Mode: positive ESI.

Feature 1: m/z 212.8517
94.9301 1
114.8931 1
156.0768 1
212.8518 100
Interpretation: Likely inorganic or metal-containing ion. A better scan would help confirm this. Retention 720 s. Energy setting: 30.

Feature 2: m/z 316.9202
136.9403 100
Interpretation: Reads as salt cluster ion (C4H9O8PNaK2+). Retention 720 s. Energy setting: 30.

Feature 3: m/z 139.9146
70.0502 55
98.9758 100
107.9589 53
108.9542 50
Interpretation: Likely inorganic or metal-containing ion. Retention 721 s. Energy setting: 30.

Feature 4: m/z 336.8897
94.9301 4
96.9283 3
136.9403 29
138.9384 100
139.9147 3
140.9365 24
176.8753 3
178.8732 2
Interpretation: Likely inorganic or metal-containing ion. Retention 721 s. Energy setting: 30.

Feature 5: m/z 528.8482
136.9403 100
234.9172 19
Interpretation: Likely inorganic or metal-containing ion. A better scan would help confirm this. Retention 723 s. Energy setting: 30.

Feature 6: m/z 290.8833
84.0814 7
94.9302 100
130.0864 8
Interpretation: Low-mass fragments fit 84.0814 C5H10N+. No formula scored well. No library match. Retention 723 s. Energy setting: 30.

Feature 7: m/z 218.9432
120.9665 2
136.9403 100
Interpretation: Reads as salt cluster ion (C2H6O6PNaK+). Retention 723 s. Energy setting: 30.

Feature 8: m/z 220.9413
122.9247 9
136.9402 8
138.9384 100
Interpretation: Likely inorganic or metal-containing ion. Retention 723 s. Energy setting: 30.

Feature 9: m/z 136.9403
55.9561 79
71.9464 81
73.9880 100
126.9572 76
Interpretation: Likely inorganic or metal-containing ion. Retention 724 s. Energy setting: 30.

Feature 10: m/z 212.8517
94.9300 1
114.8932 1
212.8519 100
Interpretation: Likely inorganic or metal-containing ion. A better scan would help confirm this. Retention 724 s. Energy setting: 30.

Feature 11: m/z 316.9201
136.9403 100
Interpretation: Reads as salt cluster ion (C4H9O8PNaK2+). Retention 724 s. Energy setting: 30.

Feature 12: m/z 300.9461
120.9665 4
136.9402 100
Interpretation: Reads as salt cluster ion (C6H9O6Na2K2+). Retention 724 s. Energy setting: 30.

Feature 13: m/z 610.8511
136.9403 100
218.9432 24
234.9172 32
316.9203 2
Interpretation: Likely inorganic or metal-containing ion. Retention 725 s. Energy setting: 30.

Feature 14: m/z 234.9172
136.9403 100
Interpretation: Reads as salt cluster ion (C2H6O6PK2+). A better scan would help confirm this. Retention 727 s. Energy setting: 30.

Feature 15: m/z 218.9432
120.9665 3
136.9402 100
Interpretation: Reads as salt cluster ion (C2H6O6PNaK+). Retention 727 s. Energy setting: 30.

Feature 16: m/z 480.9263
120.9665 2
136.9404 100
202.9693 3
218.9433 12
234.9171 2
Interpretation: Likely inorganic or metal-containing ion. Retention 727 s. Energy setting: 30.

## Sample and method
Organism or sample type: Mus musculus
Mass spectrometer: Thermo Q Exactive HF-X Orbitrap
Run details: method: HILIC positive mode; genotype: hepatic Pptc7 knockout; treatment: fasting 18 h; extract: acetonitrile/methanol/water 4/4/2; material: Liver; chromatography: HILIC; Merck ZIC-HILIC (2.1x100 mm, 3.5 μm)
Data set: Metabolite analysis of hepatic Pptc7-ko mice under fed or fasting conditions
